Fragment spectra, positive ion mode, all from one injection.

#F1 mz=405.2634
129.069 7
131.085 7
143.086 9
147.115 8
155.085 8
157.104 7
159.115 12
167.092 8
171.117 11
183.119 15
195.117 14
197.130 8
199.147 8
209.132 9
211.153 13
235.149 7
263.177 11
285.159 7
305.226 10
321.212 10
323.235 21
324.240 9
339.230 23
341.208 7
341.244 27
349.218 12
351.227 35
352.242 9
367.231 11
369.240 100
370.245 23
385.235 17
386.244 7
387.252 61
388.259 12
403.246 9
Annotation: C24H37O5+; most likely C24H36O5 as [M+H]+. No structure assigned. Likely class: Steroids and steroid derivatives. Elutes at 174 s.
Peak assignments: 388.259: C24H36O4+•; 387.252: C24H35O4+ (loss of H2O); 369.240: C24H33O3+ (loss of 2 H2O); 339.230: C23H31O2+ (loss of CH6O3); 323.235: C23H31O+ (loss of CH6O4); 305.226: C23H29+; 209.132: C16H17+; 199.147: C15H19+; 195.117: C15H15+; 171.117: C13H15+; 155.085: C12H11+; 143.086: C11H11+; 131.085: C10H11+
Possible structures for C24H36O5 [M+H]+ (probability): 7beta-hydroxy-3,12-dioxo-5beta-cholan-24-oate, CC(CCC(=O)O)C1CCC2C3C(O)CC4CC(=O)CCC4(C)C3CC(=O)C12C (19%); 3alpha-Hydroxy-1,7-dioxo-5beta-cholan-24-oic Acid, CC(CCC(=O)O)C1CCC2C3C(=O)CC4CC(O)CC(=O)C4(C)C3CCC12C (5%); 6,7-diketolithocholic acid, CC(CCC(=O)O)C1CCC2C3C(=O)C(=O)C4CC(O)CCC4(C)C3CCC12C (5%); 2beta,3beta-Dihydroxy-6-oxo-5alpha-chol-7-en-24-oic acid, CC(CCC(=O)O)C1CCC2C3=CC(=O)C4CC(O)C(O)CC4(C)C3CCC21C (3%); something else (68%)

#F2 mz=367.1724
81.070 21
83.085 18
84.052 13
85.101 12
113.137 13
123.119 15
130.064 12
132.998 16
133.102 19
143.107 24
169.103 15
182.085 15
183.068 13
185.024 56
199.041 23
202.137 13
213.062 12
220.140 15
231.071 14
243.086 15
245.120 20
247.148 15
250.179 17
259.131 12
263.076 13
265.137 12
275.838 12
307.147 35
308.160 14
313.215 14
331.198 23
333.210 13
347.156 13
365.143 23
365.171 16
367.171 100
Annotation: Ion formula probably C17H28NaO7+. A better scan would help confirm this. Elutes at 176 s.

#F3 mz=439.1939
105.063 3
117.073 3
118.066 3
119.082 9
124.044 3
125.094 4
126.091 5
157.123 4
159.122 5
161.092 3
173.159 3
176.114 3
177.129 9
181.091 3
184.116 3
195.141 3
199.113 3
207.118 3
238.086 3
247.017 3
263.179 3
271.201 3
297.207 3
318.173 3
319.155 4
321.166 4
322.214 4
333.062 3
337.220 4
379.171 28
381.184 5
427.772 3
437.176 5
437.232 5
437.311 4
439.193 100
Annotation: Ion formula probably C20H32NaO9+. A better scan would help confirm this. Elutes at 179 s.

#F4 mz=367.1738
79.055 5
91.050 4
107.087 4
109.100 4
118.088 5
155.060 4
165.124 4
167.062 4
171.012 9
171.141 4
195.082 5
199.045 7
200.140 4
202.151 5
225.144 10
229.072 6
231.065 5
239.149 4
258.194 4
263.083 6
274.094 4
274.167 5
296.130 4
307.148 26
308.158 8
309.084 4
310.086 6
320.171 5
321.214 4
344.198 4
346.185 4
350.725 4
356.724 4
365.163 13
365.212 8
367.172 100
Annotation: Ion formula probably C17H28NaO7+. A better scan would help confirm this. Elutes at 175 s.

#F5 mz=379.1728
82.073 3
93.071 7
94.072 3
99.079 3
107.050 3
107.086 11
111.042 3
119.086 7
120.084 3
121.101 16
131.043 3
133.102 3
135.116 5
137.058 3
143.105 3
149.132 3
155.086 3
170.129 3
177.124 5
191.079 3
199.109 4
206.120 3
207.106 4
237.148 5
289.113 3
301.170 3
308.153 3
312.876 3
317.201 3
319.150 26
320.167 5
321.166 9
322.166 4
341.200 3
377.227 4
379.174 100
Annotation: Ion formula probably C18H28NaO7+. Elutes at 179 s.
Peak assignments: 379.174: C18H28NaO7+ (precursor); 321.166: C16H26NaO5+ (loss of C2H2O2); 319.150: C16H24NaO5+ (loss of C2H4O2); 237.148: C14H21O3+; 199.109: C12H16NaO+; 155.086: C12H11+; 149.132: C11H17+; 137.058: C6H10NaO2+; 135.116: C10H15+; 133.102: C10H13+; 121.101: C9H13+; 119.086: C9H11+; 111.042: C4H8NaO2+; 107.086: C8H11+

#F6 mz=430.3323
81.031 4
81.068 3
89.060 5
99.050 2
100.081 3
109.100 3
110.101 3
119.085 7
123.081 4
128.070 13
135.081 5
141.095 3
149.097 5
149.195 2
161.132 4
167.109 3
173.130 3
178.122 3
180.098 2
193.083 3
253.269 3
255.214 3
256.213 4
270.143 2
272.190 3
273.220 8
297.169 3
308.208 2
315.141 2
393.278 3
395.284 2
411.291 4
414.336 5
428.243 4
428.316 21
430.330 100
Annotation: Ion formula probably C27H44NO3+. Elutes at 176 s.

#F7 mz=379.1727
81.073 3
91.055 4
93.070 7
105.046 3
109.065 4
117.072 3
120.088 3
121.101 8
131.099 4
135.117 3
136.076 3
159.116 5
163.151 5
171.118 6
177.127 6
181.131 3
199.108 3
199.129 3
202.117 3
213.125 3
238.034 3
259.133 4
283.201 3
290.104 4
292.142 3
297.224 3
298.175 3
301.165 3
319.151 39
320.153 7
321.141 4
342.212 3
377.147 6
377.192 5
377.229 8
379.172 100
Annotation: Ion formula probably C18H28NaO7+. Elutes at 177 s.
Peak assignments: 379.172: C18H28NaO7+ (precursor); 319.151: C16H24NaO5+ (loss of C2H4O2); 301.165: C15H25O6+ (loss of C3H3NaO); 259.133: C16H19O3+; 213.125: C13H18NaO+; 199.129: C9H20NaO3+; 199.108: C12H16NaO+; 177.127: C12H17O+; 159.116: C12H15+; 135.117: C10H15+; 121.101: C9H13+; 109.065: C7H9O+; 93.070: C7H9+; 91.055: C7H7+

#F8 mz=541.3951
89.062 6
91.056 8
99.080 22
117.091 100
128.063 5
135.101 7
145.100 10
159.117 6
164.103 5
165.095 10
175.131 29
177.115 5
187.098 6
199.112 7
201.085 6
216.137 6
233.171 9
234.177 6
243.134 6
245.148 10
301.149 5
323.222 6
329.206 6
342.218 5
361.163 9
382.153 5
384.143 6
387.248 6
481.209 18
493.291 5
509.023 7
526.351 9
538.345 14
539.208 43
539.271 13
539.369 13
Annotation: Likely PPG (9), CC(O)COC(C)COC(C)COC(C)COC(C)COC(C)COC(C)COC(C)COC(C)CO (C27H56O10, [M+H]+). Likely class: Organooxygen compounds. Elutes at 179 s.
Peak assignments: 301.149: C11H25O9+; 159.117: C12H15+; 145.100: C11H13+; 135.101: C6H15O3+; 117.091: C6H13O2+; 99.080: C6H11O+
Possible structures for C27H56O10 [M+H]+ (probability): PPG (9), CC(O)COC(C)COC(C)COC(C)COC(C)COC(C)COC(C)COC(C)COC(C)CO (83%); something else (17%)

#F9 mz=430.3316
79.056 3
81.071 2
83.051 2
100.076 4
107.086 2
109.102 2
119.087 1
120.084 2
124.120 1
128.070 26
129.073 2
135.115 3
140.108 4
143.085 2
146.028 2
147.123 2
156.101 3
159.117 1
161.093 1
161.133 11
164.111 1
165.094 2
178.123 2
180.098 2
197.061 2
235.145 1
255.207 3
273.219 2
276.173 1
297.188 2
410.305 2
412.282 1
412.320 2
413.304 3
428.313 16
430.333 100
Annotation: The ion is C27H44NO3+. Elutes at 175 s.

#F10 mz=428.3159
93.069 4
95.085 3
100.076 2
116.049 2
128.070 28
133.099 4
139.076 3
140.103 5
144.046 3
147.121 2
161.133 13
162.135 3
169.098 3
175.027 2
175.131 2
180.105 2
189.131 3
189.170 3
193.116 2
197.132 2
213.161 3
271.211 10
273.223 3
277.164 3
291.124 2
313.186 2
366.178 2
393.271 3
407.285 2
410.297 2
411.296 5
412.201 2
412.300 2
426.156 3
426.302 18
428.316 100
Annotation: Ion formula probably C27H42NO3+. Elutes at 179 s.

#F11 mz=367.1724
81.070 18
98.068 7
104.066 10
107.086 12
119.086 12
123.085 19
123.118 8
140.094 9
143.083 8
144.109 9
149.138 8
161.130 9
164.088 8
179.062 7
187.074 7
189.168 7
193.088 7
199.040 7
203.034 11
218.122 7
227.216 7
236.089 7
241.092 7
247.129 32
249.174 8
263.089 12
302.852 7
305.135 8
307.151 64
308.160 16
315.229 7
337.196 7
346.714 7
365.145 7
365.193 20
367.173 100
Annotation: Ion formula probably C17H28NaO7+. Elutes at 175 s.

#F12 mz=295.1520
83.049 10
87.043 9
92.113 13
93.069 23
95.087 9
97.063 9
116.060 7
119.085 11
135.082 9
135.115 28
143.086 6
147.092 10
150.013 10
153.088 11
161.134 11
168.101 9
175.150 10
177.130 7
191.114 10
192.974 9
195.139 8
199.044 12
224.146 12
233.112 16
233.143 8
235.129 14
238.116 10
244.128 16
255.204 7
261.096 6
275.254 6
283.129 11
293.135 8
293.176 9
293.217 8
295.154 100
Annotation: Small ions: 143.086 C11H11+, 119.085 C9H11+, 93.069 C7H9+, 83.049 C5H7O+. No formula scored well. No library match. Elutes at 176 s.

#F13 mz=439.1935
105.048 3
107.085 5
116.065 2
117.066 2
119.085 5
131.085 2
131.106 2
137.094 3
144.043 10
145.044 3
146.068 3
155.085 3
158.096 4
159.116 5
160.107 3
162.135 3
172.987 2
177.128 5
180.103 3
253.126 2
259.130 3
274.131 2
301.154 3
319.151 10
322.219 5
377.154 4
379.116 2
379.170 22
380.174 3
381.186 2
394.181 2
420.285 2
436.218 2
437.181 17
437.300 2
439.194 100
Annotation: Ion formula probably C20H32NaO9+. A better scan would help confirm this. Elutes at 177 s.

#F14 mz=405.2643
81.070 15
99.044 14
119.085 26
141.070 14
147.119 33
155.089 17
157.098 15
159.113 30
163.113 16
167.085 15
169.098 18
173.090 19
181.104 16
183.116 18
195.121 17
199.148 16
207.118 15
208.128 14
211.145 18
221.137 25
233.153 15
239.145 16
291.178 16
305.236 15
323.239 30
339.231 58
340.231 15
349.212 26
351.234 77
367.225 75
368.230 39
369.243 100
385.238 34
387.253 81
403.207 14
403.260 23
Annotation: The ion is C24H37O5+. Elutes at 175 s.

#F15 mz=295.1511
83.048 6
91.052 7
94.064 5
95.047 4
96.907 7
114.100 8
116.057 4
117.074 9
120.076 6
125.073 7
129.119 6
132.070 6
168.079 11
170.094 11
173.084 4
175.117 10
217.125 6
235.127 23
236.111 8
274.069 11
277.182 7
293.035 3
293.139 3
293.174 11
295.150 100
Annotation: Ion formula probably C14H24NaO5+. A better scan would help confirm this. Elutes at 174 s.

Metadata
Sample origin: Homo sapiens
Acquired on: maXis
Study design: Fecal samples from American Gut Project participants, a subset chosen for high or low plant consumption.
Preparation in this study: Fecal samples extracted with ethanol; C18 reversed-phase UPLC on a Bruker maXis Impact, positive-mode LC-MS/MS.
Sample: extract: ethanol; material: feces; method: C18 RP-UPLC, Bruker maXis Impact, positive mode
Title: AGP high/low plant consumption subset
